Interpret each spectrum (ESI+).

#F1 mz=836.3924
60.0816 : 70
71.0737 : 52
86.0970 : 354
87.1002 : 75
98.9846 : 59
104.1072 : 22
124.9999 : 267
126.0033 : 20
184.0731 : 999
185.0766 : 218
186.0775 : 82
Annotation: Low-mass fragments fit 86.0970 C5H12N+, 60.0816 C3H10N+. The spectrum may be mixed. Retention time: 8.4 min. Energy setting: 40.

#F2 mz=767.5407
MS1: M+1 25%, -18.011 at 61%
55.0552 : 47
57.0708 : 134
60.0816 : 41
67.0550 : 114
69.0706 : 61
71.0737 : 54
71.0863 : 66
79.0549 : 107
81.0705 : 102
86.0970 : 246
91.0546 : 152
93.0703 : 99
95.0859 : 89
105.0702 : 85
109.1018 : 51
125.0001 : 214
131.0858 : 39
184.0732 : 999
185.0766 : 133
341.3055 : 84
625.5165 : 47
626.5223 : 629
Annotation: The ion is C43H77NO8P+. The selected precursor is its M+1 isotope peak. Estimated probability 0.96. Retention time: 8.4 min. Energy setting: 40.

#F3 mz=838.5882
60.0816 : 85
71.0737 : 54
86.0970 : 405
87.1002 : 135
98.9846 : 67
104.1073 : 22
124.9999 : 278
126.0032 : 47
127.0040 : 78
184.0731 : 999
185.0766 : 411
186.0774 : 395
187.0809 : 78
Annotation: Low-mass fragments fit 127.0040 C5H3O4+, 86.0970 C5H12N+, 60.0816 C3H10N+. The spectrum may be mixed. Retention time: 8.4 min. Energy setting: 40.

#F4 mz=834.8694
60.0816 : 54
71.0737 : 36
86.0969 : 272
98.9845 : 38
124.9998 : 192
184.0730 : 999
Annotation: Low-mass fragments fit 86.0969 C5H12N+, 60.0816 C3H10N+. The spectrum may be mixed. Retention time: 8.4 min. Energy setting: 40.

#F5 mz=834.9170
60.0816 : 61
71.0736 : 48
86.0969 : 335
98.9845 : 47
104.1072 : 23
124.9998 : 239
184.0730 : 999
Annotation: Low-mass fragments fit 86.0969 C5H12N+, 60.0816 C3H10N+. The spectrum may be mixed. Retention time: 8.4 min. Energy setting: 40.

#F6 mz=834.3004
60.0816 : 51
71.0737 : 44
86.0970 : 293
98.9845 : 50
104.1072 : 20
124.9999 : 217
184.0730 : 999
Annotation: Low-mass fragments fit 86.0970 C5H12N+, 60.0816 C3H10N+. The spectrum may be mixed. Retention time: 8.4 min. Energy setting: 40.

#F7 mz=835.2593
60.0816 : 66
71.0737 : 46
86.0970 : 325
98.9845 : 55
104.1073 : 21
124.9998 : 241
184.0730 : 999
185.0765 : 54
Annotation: Low-mass fragments fit 86.0970 C5H12N+, 60.0816 C3H10N+. The spectrum may be mixed. Retention time: 8.4 min. Energy setting: 40.

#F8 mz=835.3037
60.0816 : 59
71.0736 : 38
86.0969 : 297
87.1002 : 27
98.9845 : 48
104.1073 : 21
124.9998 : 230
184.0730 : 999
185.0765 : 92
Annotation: Low-mass fragments fit 86.0969 C5H12N+, 60.0816 C3H10N+. The spectrum may be mixed. Retention time: 8.4 min. Energy setting: 40.

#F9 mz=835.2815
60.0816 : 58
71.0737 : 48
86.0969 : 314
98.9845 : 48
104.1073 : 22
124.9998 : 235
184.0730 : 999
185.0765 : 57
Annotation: Low-mass fragments fit 86.0969 C5H12N+, 60.0816 C3H10N+. The spectrum may be mixed. Retention time: 8.4 min. Energy setting: 40.

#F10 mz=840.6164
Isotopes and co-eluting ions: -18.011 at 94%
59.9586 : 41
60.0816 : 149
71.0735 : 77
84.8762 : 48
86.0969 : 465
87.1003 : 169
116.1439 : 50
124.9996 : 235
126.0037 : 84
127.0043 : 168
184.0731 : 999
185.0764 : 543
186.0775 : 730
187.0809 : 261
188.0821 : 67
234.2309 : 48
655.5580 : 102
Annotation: Low-mass fragments fit 116.1439 C7H18N+, 86.0969 C5H12N+, 60.0816 C3H10N+. Retention time: 8.4 min. Energy setting: 40.

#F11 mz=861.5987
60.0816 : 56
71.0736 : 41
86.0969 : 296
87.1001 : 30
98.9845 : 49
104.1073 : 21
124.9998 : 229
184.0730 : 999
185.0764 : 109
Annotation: Low-mass fragments fit 86.0969 C5H12N+, 60.0816 C3H10N+. The spectrum may be mixed. Retention time: 8.5 min. Energy setting: 40.

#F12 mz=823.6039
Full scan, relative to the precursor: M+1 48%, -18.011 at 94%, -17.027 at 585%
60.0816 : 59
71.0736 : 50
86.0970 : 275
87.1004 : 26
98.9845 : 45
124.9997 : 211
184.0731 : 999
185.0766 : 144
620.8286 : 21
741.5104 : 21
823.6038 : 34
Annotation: Best ion formula, uncertain: C47H85NO8P+. Retention time: 8.5 min. Energy setting: 40.

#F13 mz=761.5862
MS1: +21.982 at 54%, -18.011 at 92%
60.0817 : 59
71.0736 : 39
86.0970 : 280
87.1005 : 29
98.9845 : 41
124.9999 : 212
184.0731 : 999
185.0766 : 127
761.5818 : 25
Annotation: Low-mass fragments fit 86.0970 C5H12N+, 60.0817 C3H10N+. Retention time: 8.5 min. Energy setting: 40.

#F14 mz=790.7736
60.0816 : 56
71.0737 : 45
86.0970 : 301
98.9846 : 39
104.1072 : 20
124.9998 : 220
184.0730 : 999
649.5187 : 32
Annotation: Low-mass fragments fit 86.0970 C5H12N+, 60.0816 C3H10N+. The spectrum may be mixed. Retention time: 8.5 min. Energy setting: 40.

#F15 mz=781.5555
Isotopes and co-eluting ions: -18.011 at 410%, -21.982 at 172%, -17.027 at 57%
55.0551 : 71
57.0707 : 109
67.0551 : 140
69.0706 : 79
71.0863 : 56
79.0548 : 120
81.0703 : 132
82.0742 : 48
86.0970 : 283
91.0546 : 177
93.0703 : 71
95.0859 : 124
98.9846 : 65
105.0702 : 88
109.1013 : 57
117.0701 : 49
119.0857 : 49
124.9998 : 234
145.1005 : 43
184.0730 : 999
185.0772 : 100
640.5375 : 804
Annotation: The ion is C44H79NO8P+. Class: Glycerophospholipids. The selected precursor is its M+1 isotope peak. Estimated probability 0.96. Retention time: 8.5 min. Energy setting: 40.

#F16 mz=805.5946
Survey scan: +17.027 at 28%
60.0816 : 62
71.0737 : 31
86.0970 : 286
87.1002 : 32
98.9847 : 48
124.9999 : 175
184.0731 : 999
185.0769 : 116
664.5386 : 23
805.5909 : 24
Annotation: Low-mass fragments fit 86.0970 C5H12N+, 60.0816 C3H10N+. Retention time: 8.5 min. Energy setting: 40.

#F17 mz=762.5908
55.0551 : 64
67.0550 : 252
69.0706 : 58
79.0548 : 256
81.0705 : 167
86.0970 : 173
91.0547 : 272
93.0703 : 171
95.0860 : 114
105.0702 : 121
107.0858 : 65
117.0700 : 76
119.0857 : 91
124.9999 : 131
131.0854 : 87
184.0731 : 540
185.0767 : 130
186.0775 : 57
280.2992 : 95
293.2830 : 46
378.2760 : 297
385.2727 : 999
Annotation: Low-mass fragments fit 131.0854 C10H11+, 119.0857 C9H11+, 117.0700 C9H9+, 107.0858 C8H11+, 105.0702 C8H9+, 95.0860 C7H11+, 93.0703 C7H9+, 91.0547 C7H7+, 86.0970 C5H12N+, 81.0705 C6H9+, 79.0548 C6H7+, 69.0706 C5H9+, 67.0550 C5H7+, 55.0551 C4H7+. Commonly read as 91.0547 (benzyl or tropylium), though other structures fit. The spectrum may be mixed. Retention time: 8.6 min. Energy setting: 40.

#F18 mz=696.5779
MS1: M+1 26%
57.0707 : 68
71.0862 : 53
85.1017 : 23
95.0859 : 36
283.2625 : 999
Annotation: Tentative formulas, best first: C41H78NO7+, score 0.69. If right, neutral C41H77NO7, [M+H]+. Assuming C41H78NO7+: assigned ions: 283.2625 C18H35O2+, 71.0862 C5H11+, 57.0707 C4H9+. Retention time: 8.6 min. Energy setting: 40.

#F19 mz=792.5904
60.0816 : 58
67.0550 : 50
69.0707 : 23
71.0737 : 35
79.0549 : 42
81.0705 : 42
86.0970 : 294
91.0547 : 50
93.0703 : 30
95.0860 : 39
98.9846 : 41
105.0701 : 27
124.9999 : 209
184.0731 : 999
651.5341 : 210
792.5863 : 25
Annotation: Probably PC O-38:6, C46H82NO7P, as [M+H]+. Estimated probability 0.90. The spectrum may be mixed. Retention time: 8.6 min. Energy setting: 40.
Peak assignments: 792.5863 C46H83NO7P+ (precursor) | 184.0731 C5H15NO4P+ | 124.9999 C2H6O4P+ | 98.9846 H4O4P+ | 91.0547 C7H7+ | 86.0970 C5H12N+ | 81.0705 C6H9+ | 79.0549 C6H7+ | 67.0550 C5H7+ | 60.0816 C3H10N+

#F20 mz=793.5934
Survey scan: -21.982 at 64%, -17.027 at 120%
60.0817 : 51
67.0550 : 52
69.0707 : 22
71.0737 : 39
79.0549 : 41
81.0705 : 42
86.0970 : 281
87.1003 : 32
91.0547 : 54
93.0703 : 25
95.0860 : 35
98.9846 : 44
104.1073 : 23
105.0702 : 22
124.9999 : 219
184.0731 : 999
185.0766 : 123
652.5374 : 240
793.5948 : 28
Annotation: Probably PC O-38:6, C46H82NO7P, as [M+H]+. The selected precursor is its M+1 isotope peak. Estimated probability 0.84. Retention time: 8.6 min. Energy setting: 40.

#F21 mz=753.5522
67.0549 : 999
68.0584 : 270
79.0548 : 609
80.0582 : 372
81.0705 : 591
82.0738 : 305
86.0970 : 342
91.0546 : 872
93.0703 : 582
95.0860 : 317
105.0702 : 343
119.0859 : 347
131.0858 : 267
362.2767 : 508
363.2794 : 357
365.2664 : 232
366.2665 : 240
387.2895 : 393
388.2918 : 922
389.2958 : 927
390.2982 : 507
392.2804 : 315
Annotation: Tentative formulas, best first: C42H78N2O7P+, score 0.13. Low-mass fragments fit 131.0858 C10H11+, 119.0859 C9H11+, 105.0702 C8H9+, 95.0860 C7H11+, 93.0703 C7H9+, 91.0546 C7H7+, 86.0970 C5H12N+, 81.0705 C6H9+, 79.0548 C6H7+, 67.0549 C5H7+. Commonly read as 91.0546 (benzyl or tropylium), 86.0970 (leucine or isoleucine immonium), though other structures fit. Retention time: 8.6 min. Energy setting: 40.

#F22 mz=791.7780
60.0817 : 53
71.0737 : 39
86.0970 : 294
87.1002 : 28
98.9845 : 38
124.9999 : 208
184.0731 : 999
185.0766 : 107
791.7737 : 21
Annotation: Low-mass fragments fit 86.0970 C5H12N+, 60.0817 C3H10N+. The spectrum may be mixed. Retention time: 8.6 min. Energy setting: 40.

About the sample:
Source: Mus musculus
MS platform: Thermo Q Exactive Plus Orbitrap
Sample: method: positive ion mode, reversed phase C18; time: 3 days post-surgery; genotype: Fgf21 floxed control (wild type); material: heart; treatment: sham surgery (control); chromatography: Reversed phase; ACQUITY UPLC CSH C18 (100 x 2.1mm,1.7um)
Project: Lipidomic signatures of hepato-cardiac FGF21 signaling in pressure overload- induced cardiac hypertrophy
